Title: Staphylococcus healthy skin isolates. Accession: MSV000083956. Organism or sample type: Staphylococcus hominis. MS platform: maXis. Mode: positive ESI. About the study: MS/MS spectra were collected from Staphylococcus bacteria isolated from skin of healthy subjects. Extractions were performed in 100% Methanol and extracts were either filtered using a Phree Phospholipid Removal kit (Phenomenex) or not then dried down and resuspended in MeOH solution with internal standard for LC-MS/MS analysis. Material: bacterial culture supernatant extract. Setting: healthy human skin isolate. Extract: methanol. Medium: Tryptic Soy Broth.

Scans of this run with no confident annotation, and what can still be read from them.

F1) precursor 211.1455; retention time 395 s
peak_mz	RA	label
84.034	8
98.061	3	C5H8NO+
154.072	6
169.192	5
183.150	10	C10H19N2O+ (CO lost)
184.147	3
211.146	100	C11H19N2O2+ (precursor)
Assignment: Likely formula C11H18N2O2 ([M+H]+, ion C11H19N2O2+). A better scan would help confirm this.
Candidates for C11H18N2O2 [M+H]+, with the chance of each: Cyclo(proline-leucine), CC(C)CC1NC(=O)C2CCCN2C1=O (0.24); something else (0.76)

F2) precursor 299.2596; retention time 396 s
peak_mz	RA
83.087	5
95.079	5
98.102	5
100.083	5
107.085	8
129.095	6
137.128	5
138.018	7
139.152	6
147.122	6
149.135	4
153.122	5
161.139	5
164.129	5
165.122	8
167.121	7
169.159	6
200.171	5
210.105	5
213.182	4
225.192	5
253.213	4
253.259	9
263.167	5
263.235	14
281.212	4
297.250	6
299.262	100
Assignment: By mass alone: 83.087 C6H11+. No confident formula. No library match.

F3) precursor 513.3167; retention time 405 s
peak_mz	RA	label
101.076	6
110.090	3
173.021	3
192.836	3
213.976	3
229.048	9
245.132	3
247.057	3
267.274	4
285.222	3
285.277	4
340.748	2
341.158	5
341.223	4
341.304	100	C21H41O3+
342.310	33
343.031	3
343.322	6	C21H43O3+
366.220	6
421.293	4
422.267	3
424.482	3
477.293	16	C24H46O7P+ (2 H2O lost)
478.232	4
478.295	8
495.306	5	C24H48O8P+ (H2O lost)
497.105	3
511.255	3
Assignment: Probably LPG 18:0, C24H49O9P, as [M+H]+.

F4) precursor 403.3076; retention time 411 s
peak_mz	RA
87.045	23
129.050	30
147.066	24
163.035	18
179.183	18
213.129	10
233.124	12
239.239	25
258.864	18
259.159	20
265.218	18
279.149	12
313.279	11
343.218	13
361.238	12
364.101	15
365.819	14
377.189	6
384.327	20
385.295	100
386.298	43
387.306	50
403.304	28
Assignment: The ion is C22H43O6+. A better scan would help confirm this.

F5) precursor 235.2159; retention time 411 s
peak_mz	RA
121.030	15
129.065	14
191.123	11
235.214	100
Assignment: Tentative composition C15H27N2+.

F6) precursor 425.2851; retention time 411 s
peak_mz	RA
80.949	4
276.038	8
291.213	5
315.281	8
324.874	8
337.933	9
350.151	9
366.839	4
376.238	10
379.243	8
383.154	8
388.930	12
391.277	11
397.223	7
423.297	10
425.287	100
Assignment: Tentative composition C22H42NaO6+. This ion alone may not settle the call.

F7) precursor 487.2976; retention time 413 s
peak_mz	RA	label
103.035	6
241.015	4
263.007	4
263.048	54
264.034	3
293.843	4
299.178	4
301.121	3
319.112	39	C17H20O4P+
320.101	21
321.115	4
321.234	5
337.090	5
367.045	5
375.174	100	C21H28O4P+
375.823	2
376.172	15
393.170	4
394.189	4
398.915	6
431.233	42	C25H36O4P+ (C4H8 lost)
432.224	9
432.252	11
433.227	9
433.994	3
485.181	4
485.274	4
487.298	77	C29H44O4P+ (precursor)
Assignment: Tentatively CC(C)(C)c1cc2c(c(C(C)(C)C)c1)OP(=O)(O)Oc1c(cc(C(C)(C)C)cc1C(C)(C)C)C2 (C29H43O4P, [M+H]+). Likely class: Organic phosphoric acids and derivatives.
Candidates for C29H43O4P [M+H]+, with the chance of each: CC(C)(C)c1cc2c(c(C(C)(C)C)c1)OP(=O)(O)Oc1c(cc(C(C)(C)C)cc1C(C)(C)C)C2 (0.50); CC(C)(C)c1ccc2c(C(C)(C)C)c1Cc1c(C(C)(C)C)ccc(c1C(C)(C)C)OP(=O)(O)O2 (0.04); COP1(=O)Oc2c(cc(C(C)(C)C)cc2C(C)(C)C)-c2cc(C(C)(C)C)cc(C(C)(C)C)c2O1 (0.04); CC(C)(C)c1cc2c(c(C(C)(C)C)c1)Cc1c(cc(C(C)(C)C)cc1C(C)(C)C)OP(=O)(O)O2 (0.04); something else (0.38)

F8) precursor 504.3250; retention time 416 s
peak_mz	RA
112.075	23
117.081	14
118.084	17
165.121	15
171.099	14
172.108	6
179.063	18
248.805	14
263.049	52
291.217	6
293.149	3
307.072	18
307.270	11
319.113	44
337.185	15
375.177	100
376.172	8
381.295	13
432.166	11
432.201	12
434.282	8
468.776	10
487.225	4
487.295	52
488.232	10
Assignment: Tentative composition C29H47NO4P+. This ion alone may not settle the call. Much of the strong signal is not assigned to this ion.

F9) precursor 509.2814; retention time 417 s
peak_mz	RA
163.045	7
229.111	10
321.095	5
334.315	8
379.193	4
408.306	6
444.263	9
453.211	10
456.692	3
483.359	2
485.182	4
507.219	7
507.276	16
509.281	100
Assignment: Tentative composition C29H43NaO4P+. This ion alone may not settle the call.

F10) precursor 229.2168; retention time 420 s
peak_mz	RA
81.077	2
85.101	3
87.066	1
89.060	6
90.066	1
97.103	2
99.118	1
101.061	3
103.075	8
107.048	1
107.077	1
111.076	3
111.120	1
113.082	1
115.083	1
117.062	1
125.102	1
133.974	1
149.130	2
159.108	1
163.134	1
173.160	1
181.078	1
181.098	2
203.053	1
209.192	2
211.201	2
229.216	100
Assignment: Tentative composition C14H29O2+.

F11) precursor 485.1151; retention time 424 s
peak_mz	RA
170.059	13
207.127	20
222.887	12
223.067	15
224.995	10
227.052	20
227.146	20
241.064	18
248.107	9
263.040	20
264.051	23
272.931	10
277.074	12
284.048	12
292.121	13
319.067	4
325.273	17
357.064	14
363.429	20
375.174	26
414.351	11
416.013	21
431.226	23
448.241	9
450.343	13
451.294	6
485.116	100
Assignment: Tentative composition C23H21F3N2NaO3S+. This ion alone may not settle the call.

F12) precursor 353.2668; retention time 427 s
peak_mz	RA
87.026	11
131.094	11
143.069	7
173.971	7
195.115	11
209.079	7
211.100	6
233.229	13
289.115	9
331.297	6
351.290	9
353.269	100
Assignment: The ion is C19H38NaO4+. This ion alone may not settle the call.

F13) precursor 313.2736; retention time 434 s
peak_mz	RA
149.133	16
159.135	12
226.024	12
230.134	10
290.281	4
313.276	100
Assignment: The ion is C19H37O3+. A better scan would help confirm this.

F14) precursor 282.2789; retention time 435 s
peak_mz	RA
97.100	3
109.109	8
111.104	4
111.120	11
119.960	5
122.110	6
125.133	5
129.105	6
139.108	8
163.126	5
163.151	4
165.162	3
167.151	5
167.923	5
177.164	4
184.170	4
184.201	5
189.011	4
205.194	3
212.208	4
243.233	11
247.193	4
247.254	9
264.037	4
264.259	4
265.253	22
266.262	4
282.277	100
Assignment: Likely formula C18H35NO ([M+H]+, ion C18H36NO+).

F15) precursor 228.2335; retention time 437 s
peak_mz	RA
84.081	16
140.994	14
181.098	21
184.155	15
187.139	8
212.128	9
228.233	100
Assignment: Tentative composition C14H30NO+. A better scan would help confirm this.

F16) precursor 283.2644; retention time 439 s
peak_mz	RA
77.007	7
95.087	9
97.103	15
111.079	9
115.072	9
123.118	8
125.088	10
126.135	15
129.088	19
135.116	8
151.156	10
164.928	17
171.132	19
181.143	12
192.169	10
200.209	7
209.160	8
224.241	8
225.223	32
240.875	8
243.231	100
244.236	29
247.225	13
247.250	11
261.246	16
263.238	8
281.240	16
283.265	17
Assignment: Tentative composition C18H35O2+. Much of the strong signal is not assigned to this ion.

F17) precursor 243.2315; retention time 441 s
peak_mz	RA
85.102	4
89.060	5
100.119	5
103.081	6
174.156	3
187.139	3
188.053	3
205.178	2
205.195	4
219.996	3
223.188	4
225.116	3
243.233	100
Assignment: Tentative composition C15H31O2+. A better scan would help confirm this.

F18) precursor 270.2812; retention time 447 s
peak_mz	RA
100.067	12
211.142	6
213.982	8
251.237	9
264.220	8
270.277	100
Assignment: Tentative composition C17H36NO+. A better scan would help confirm this.

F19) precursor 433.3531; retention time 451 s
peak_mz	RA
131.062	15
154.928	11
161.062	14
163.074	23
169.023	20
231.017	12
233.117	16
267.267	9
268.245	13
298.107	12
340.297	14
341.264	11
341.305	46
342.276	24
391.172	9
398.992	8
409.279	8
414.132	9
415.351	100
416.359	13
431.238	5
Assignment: Tentative composition C24H49O6+. A better scan would help confirm this. Much of the strong signal is not assigned to this ion.
